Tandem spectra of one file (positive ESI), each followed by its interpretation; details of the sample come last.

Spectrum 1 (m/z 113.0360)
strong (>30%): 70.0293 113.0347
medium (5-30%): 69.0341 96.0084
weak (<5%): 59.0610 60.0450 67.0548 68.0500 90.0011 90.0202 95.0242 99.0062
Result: [M+H]+ of C4H4N2O2; best candidate, uncertain: Uracil, O=c1cc[nH]c(=O)[nH]1. It comes off at 247 s.
Annotated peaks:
113.0347 precursor
96.0084 C4H2NO2+
95.0242 C4H3N2O+
70.0293 C3H4NO+
Possible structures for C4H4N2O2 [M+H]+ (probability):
Uracil, O=c1cc[nH]c(=O)[nH]1, p=0.52
something else, p=0.48

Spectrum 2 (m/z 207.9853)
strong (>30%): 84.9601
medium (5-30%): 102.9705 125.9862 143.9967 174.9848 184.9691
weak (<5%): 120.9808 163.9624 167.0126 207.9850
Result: Reads as inorganic or metal-containing ion. It comes off at 247 s.

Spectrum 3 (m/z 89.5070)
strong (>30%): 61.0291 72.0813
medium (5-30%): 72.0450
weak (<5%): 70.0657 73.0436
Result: No annotation. It comes off at 248 s.

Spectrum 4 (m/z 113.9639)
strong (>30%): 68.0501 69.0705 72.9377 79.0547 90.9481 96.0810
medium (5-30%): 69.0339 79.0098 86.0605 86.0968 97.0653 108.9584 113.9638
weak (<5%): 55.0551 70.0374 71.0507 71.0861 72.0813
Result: Probably not a sample metabolite as such: iron adduct ion, FeC2H4NO+. It comes off at 249 s.

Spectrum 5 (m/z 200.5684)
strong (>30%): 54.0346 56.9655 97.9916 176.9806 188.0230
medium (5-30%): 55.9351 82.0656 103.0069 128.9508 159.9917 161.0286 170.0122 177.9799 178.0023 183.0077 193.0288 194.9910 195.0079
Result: Not annotated. It comes off at 249 s.

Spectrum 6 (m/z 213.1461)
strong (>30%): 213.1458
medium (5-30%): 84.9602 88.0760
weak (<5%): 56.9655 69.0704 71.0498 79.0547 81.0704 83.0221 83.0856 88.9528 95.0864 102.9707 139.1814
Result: Unknown. It comes off at 250 s.

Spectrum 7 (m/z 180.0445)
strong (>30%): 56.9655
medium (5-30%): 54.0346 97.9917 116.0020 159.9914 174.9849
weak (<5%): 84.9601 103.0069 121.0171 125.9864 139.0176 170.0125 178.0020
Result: Probably not a sample metabolite as such: calcium adduct ion, CaC6H10N3O+. It comes off at 251 s.

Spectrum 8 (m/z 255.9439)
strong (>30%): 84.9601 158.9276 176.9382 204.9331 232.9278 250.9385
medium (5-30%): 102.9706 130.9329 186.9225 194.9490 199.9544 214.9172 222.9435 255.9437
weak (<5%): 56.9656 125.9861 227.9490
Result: Reads as inorganic or metal-containing ion. It comes off at 252 s.

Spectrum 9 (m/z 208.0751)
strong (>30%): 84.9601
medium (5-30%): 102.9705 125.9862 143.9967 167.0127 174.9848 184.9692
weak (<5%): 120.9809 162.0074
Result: Probably not a sample metabolite as such: calcium adduct ion, CaC8H17O2Na+. It comes off at 252 s.

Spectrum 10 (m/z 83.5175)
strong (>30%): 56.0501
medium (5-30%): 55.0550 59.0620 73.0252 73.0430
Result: No annotation. It comes off at 252 s.

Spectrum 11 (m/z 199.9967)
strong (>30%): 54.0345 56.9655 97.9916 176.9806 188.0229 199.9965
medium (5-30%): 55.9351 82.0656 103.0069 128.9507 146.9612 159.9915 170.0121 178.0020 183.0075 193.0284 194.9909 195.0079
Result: Reads as inorganic or metal-containing ion. A better scan would help confirm this. It comes off at 253 s.

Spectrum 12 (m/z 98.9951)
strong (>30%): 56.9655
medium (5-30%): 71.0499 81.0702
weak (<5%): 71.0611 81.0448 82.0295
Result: Reads as inorganic or metal-containing ion. A better scan would help confirm this. It comes off at 254 s.

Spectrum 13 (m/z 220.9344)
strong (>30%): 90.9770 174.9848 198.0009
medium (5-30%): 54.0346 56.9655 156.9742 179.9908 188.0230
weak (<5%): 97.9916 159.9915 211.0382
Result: Reads as inorganic or metal-containing ion. It comes off at 254 s.

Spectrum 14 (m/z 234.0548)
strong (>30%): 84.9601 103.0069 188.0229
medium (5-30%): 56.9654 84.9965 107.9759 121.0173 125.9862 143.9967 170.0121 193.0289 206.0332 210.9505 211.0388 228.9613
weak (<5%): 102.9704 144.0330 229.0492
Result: Probably not a sample metabolite as such: calcium adduct ion, CaC9H12N3O2+. It comes off at 254 s.

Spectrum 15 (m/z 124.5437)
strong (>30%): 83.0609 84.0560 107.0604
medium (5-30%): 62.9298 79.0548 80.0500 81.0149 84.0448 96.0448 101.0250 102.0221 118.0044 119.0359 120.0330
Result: No confident match or formula. It comes off at 259 s.

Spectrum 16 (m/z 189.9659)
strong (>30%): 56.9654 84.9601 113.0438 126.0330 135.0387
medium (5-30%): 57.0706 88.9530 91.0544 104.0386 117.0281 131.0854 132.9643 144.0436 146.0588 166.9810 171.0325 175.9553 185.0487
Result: Reads as inorganic or metal-containing ion. It comes off at 259 s.

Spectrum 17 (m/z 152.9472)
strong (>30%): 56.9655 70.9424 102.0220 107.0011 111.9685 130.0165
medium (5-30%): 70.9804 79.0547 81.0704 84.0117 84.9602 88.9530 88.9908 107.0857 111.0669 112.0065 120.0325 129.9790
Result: Not annotated. It comes off at 259 s.

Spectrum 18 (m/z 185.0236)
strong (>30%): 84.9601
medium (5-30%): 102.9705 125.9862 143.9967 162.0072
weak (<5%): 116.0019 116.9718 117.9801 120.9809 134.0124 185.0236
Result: Probably not a sample metabolite as such: calcium adduct ion, CaC5H9N2O3+. It comes off at 260 s.

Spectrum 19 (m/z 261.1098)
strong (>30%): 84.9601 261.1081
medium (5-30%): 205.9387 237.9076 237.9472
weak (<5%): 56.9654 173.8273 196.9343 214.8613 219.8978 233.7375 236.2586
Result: Reads as inorganic or metal-containing ion. It comes off at 260 s.

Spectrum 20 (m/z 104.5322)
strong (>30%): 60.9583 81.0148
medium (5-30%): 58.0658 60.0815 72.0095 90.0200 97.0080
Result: No annotation. It comes off at 260 s.

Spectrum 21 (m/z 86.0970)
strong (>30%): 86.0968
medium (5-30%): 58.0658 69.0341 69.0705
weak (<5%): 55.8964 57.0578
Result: Likely formula C5H11N ([M+H]+, ion C5H12N+). It comes off at 261 s.
Annotated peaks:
86.0968 precursor
69.0705 C5H9+
58.0658 C3H8N+
Possible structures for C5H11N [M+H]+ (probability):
Piperidine, C1CCNCC1, p=0.41
3-methylbutan-1-imine, CC(C)CC=N, p=0.10
2-methylbutan-1-imine, CCC(C)C=N, p=0.04
something else, p=0.45

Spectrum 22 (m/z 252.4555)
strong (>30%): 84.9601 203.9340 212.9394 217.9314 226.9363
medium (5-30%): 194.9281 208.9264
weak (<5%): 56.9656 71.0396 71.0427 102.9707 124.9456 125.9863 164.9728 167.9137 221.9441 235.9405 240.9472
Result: Reads as inorganic or metal-containing ion. It comes off at 261 s.

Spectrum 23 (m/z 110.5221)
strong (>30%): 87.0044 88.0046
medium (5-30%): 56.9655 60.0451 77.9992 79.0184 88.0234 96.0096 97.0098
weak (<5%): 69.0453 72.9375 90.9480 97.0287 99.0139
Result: Unassigned. It comes off at 262 s.

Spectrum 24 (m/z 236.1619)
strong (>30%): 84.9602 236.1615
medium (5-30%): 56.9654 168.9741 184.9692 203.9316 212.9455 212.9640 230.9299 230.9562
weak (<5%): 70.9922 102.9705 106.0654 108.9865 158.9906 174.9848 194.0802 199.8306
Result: Reads as inorganic or metal-containing ion. It comes off at 262 s.

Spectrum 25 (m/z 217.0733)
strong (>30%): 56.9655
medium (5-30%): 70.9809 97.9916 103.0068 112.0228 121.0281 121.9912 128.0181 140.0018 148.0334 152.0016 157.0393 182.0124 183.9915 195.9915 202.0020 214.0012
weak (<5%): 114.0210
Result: Probably not a sample metabolite as such: calcium adduct ion, CaC6H15N3O3+. It comes off at 263 s.

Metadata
Mass spectrometer: Q Exactive Plus
Study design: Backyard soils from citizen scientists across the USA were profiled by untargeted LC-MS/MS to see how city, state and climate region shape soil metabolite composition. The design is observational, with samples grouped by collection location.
This injection: state: MO; method: C18 reverse phase, positive mode, Q Exactive Plus; setting: city: Blue Springs; extract: methanol/dichloromethane/ethyl acetate/acetonitrile 1:1:1:1; material: backyard soil
Project: Universtiy of Oklahoma USA soils 2019
MassIVE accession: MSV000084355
